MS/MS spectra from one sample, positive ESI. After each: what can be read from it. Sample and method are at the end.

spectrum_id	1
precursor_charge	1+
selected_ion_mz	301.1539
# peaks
mz[109.101]=3 (C8H13+)
mz[123.116]=2 (C9H15+)
mz[147.116]=2 (C11H15+)
mz[161.133]=2 (C12H17+)
mz[241.134]=4 (C15H17N2O+ loss of C2H4O2)
mz[242.142]=2 (C15H18N2O+•)
mz[255.211]=3
mz[259.144]=5 (C15H19N2O2+ loss of C2H2O)
mz[273.159]=20 (C16H21N2O2+ loss of CO)
mz[301.154]=100 (C17H21N2O3+ precursor)
END
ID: Ion formula probably C17H21N2O3+. This scan alone may not settle the call. Confidence 0.82. RT = 6.6 min

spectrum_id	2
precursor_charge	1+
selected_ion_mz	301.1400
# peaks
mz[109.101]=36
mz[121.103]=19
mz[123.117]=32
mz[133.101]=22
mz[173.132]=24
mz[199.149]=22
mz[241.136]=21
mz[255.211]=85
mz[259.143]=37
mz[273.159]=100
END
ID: Ion formula probably C16H22NaO4+. The call may need more than this one scan. RT = 6.8 min

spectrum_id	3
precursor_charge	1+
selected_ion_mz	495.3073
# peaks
mz[67.055]=4
mz[81.070]=6 (C6H9+)
mz[83.086]=3
mz[95.085]=11 (C7H11+)
mz[98.984]=55 (H4O4P+)
mz[123.117]=3
mz[155.010]=100 (C3H8O5P+)
mz[173.021]=17 (C3H10O6P+)
mz[229.047]=10 (C6H14O7P+)
mz[474.449]=3
END
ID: Ion C24H48O8P+, likely [M+H]+ of C24H47O8P; structure open. Class: Glycerophospholipids. Confidence 0.99. RT = 6.9 min

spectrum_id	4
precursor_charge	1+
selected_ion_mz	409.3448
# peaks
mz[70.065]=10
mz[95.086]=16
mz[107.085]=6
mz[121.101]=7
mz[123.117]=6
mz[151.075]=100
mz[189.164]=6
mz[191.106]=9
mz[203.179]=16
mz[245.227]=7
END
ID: Ion formula probably C29H45O+. This scan alone may not settle the call. Much of the strong signal is not assigned to this ion. RT = 6.9 min

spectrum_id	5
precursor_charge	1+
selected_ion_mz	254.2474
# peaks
mz[57.070]=27 (C4H9+)
mz[69.070]=49 (C5H9+)
mz[71.086]=31 (C5H11+)
mz[81.070]=29 (C6H9+)
mz[83.086]=53 (C6H11+)
mz[95.085]=32 (C7H11+)
mz[97.101]=47 (C7H13+)
mz[149.132]=26
mz[219.211]=42 (C16H27+ loss of H2O + NH3)
mz[254.248]=100 (C16H32NO+ precursor)
END
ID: Ion C16H32NO+, likely [M+H]+ of C16H31NO; structure open. Class: Fatty Acyls. Confidence 0.74. RT = 7.0 min

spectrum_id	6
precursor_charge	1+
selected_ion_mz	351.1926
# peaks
mz[81.070]=8 (C6H9+)
mz[95.086]=25 (C7H11+)
mz[107.085]=36 (C8H11+)
mz[121.101]=11 (C9H13+)
mz[133.101]=8 (C10H13+)
mz[135.117]=9 (C10H15+)
mz[149.133]=29 (C11H17+)
mz[201.164]=10 (C15H21+)
mz[295.242]=9
mz[351.193]=100 (C21H28NaO3+ precursor)
END
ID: Ion C21H28NaO3+, likely [M+Na]+ of C21H28O3; structure open. Class: Prenol lipids. Another ion of the same compound would help confirm this. Confidence 0.89. RT = 7.1 min

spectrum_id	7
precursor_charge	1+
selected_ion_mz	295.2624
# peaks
mz[69.070]=72 (C5H9+)
mz[81.070]=100 (C6H9+)
mz[83.086]=89 (C6H11+)
mz[95.085]=98 (C7H11+)
mz[97.101]=71 (C7H13+)
mz[109.101]=58 (C8H13+)
mz[121.101]=51 (C9H13+)
mz[149.132]=56 (C11H17+)
mz[245.226]=95 (C18H29+ loss of CH6O2)
mz[263.237]=63 (C18H31O+ loss of CH4O)
END
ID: Tentatively the lipid FA 18:1;O methyl ester (C19H36O3, [M+H-H2O]+). Confidence 0.66. RT = 7.5 min

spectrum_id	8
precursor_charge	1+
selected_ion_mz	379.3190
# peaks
mz[66.083]=5
mz[98.040]=5
mz[115.087]=10
mz[123.044]=100 (C7H7O2+)
mz[156.061]=5
mz[309.345]=5
mz[337.087]=5
mz[347.258]=34
END
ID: Ion C24H43O3+, likely [M+H]+ of C24H42O3; structure open. This scan alone may not settle the call. Confidence 0.88. RT = 7.5 min

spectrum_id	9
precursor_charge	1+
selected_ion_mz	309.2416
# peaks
mz[71.086]=64 (C5H11+)
mz[81.070]=56 (C6H9+)
mz[93.070]=40 (C7H9+)
mz[95.086]=51 (C7H11+)
mz[99.080]=39 (C6H11O+)
mz[107.086]=39 (C8H11+)
mz[121.101]=44 (C9H13+)
mz[135.117]=52 (C10H15+)
mz[179.143]=100 (C12H19O+)
mz[277.216]=84 (C18H29O2+ loss of CH4O)
END
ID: Tentatively the lipid FA 18:3;O methyl ester (C19H32O3, [M+H]+). Confidence 0.64. RT = 7.5 min

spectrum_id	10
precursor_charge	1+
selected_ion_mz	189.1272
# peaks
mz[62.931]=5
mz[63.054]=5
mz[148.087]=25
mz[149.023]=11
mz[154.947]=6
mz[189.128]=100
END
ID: Ion formula C13H17O+; adduct and structure open. This scan alone may not settle the call. RT = 7.8 min

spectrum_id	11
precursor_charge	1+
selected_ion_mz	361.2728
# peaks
mz[91.912]=11
mz[95.085]=8 (C7H11+)
mz[123.044]=100 (C7H7O2+)
mz[165.092]=6
mz[361.275]=28 (C23H37O3+ precursor)
END
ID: Ion formula probably C23H37O3+. Confidence 0.88. RT = 7.8 min

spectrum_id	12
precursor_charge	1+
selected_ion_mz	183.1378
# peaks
mz[55.055]=11 (C4H7+)
mz[57.070]=10 (C4H9+)
mz[71.013]=56 (C3H3O2+)
mz[81.070]=15 (C6H9+)
mz[95.086]=13 (C7H11+ loss of C4H8O2)
mz[99.044]=13 (C5H7O2+ loss of C6H12)
mz[113.060]=24 (C6H9O2+ loss of C5H10)
mz[118.967]=37
mz[141.983]=13
mz[183.138]=100 (C11H19O2+ precursor)
END
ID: Ion C11H19O2+, likely [M+H]+ of C11H18O2; structure open. Confidence 0.88. RT = 7.9 min

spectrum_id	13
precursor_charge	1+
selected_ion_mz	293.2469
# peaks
mz[67.055]=55 (C5H7+)
mz[81.070]=100 (C6H9+)
mz[93.070]=16 (C7H9+)
mz[95.086]=98 (C7H11+)
mz[109.101]=38 (C8H13+)
mz[121.101]=16 (C9H13+)
mz[123.117]=23 (C9H15+)
mz[137.132]=18 (C10H17+)
mz[151.148]=14 (C11H19+)
mz[293.247]=50 (C19H33O2+ precursor)
END
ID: Tentatively the lipid FA 18:3 methyl ester (C19H32O2, [M+H]+). Confidence 0.84. RT = 7.9 min

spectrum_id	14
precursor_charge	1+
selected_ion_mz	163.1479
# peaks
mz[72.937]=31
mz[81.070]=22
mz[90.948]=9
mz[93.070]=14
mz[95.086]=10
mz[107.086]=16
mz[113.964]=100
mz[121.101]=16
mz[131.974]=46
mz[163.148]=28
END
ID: Ion formula C12H19+; adduct and structure open. This scan alone may not settle the call. Much of the strong signal is not assigned to this ion. RT = 7.9 min

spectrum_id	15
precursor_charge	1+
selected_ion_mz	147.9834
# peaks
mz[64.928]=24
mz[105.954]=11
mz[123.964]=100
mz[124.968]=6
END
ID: Reads as inorganic or metal-containing ion. Confidence 0.80. RT = 8.0 min

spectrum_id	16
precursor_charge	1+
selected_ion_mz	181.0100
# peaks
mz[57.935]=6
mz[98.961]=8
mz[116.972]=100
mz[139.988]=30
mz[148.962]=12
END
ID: Reads as inorganic or metal-containing ion. Confidence 0.80. RT = 8.1 min

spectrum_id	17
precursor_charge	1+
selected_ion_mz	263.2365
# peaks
mz[57.070]=22 (C4H9+)
mz[67.055]=27 (C5H7+)
mz[81.070]=59 (C6H9+)
mz[95.085]=52 (C7H11+)
mz[109.101]=28 (C8H13+)
mz[121.101]=24 (C9H13+)
mz[133.101]=19 (C10H13+)
mz[147.117]=19 (C11H15+)
mz[245.227]=56 (C18H29+ loss of H2O)
mz[263.237]=100 (C18H31O+ precursor)
END
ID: Ion formula C18H31O+; adduct and structure open. Class: Fatty Acyls. Confidence 1.00. RT = 8.3 min

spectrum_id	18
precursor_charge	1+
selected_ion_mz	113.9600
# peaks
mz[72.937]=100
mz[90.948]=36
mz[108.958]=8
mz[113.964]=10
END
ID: Reads as inorganic or metal-containing ion. Confidence 0.80. RT = 8.3 min

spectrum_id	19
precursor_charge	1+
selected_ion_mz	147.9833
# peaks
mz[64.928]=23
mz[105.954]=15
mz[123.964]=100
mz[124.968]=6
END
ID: Reads as inorganic or metal-containing ion. Confidence 0.80. RT = 8.6 min

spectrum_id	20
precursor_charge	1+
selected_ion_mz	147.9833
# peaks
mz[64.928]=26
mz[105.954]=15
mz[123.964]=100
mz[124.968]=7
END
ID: Reads as inorganic or metal-containing ion. Confidence 0.80. RT = 9.1 min

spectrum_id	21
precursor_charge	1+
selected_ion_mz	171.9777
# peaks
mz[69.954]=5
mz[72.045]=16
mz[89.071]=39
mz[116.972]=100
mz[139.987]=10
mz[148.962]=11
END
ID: Unknown. RT = 9.6 min

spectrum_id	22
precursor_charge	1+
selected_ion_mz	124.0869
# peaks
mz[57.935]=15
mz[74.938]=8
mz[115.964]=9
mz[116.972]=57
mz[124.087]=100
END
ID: Reads as inorganic or metal-containing ion. Confidence 0.80. RT = 9.7 min

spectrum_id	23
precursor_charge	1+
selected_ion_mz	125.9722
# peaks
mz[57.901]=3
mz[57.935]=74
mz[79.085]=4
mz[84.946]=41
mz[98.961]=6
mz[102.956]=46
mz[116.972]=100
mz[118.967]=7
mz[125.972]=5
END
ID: Reads as inorganic or metal-containing ion. Confidence 0.80. RT = 9.7 min

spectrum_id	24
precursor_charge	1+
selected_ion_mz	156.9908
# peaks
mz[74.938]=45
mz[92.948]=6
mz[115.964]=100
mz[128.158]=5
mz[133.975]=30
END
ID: Reads as inorganic or metal-containing ion. Confidence 0.80. RT = 9.8 min

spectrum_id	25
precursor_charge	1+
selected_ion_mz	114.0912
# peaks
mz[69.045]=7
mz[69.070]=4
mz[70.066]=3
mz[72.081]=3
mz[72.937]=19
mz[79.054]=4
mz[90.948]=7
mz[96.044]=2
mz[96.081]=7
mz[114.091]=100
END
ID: Ion formula C6H12NO+; adduct and structure open. RT = 11.7 min

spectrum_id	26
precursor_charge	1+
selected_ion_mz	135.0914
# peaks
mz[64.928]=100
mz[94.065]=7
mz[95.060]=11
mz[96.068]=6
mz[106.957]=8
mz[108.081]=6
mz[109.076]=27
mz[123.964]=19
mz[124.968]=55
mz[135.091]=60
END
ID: Ion formula probably C8H11N2+. Much of the strong signal is not assigned to this ion. RT = 11.8 min

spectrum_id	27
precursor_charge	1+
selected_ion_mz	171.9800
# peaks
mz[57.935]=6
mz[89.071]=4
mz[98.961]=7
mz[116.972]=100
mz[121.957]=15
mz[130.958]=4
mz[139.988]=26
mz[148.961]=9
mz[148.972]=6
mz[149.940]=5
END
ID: Reads as inorganic or metal-containing ion. Confidence 0.80. RT = 11.9 min

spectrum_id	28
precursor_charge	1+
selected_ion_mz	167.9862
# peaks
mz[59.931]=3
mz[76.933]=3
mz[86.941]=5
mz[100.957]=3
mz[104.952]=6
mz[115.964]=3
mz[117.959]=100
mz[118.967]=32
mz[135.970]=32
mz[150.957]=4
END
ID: Reads as inorganic or metal-containing ion. Confidence 0.80. RT = 11.9 min

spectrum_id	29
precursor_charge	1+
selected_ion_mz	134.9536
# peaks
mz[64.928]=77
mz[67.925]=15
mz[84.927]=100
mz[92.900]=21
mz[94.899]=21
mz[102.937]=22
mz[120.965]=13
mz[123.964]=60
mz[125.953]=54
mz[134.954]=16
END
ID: Reads as inorganic or metal-containing ion. Confidence 0.80. RT = 11.9 min

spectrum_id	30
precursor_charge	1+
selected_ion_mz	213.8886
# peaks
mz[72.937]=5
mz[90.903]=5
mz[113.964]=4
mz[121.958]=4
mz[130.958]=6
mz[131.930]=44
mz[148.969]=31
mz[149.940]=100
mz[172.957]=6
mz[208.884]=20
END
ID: Reads as inorganic or metal-containing ion. Confidence 0.80. RT = 12.0 min

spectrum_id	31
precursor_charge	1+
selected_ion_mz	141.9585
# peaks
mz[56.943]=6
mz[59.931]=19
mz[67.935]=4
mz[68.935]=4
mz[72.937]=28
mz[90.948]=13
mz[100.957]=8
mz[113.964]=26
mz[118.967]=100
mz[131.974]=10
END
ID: Reads as inorganic or metal-containing ion. Confidence 0.80. RT = 12.0 min

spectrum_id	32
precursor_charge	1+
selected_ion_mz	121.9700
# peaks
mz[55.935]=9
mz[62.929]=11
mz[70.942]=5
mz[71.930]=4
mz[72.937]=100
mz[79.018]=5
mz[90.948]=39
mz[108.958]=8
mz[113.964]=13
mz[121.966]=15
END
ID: Reads as inorganic or metal-containing ion. Confidence 0.80. RT = 12.1 min

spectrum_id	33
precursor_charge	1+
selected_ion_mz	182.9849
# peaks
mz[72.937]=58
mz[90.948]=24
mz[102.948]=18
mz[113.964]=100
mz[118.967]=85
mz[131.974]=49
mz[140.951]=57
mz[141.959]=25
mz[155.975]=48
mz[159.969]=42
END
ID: Reads as inorganic or metal-containing ion. Confidence 0.80. RT = 12.1 min

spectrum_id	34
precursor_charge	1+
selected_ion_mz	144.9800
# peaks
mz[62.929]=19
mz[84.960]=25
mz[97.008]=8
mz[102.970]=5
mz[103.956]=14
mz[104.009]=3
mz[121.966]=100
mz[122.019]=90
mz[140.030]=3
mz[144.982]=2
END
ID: Reads as inorganic or metal-containing ion. Confidence 0.80. RT = 12.2 min

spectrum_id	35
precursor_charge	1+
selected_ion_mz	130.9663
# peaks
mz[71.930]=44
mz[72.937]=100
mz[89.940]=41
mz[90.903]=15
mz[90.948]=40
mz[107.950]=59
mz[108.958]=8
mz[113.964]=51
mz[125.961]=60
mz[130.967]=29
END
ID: Reads as inorganic or metal-containing ion. Confidence 0.80. RT = 12.4 min

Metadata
Species: Mus musculus
Acquired on: Q Exactive
This injection: latitude and longitude as deposited: 40.10 N, 107.25 W; social defeat: SD; setting: chronic disruption of rhythms; strain: C57BL/6N; material: feces; treatment: vehicle (borate-buffered saline); time: day 48; method: C18 reverse phase, positive mode, Q Exactive
Data set: ONR Primary - Stool
Repository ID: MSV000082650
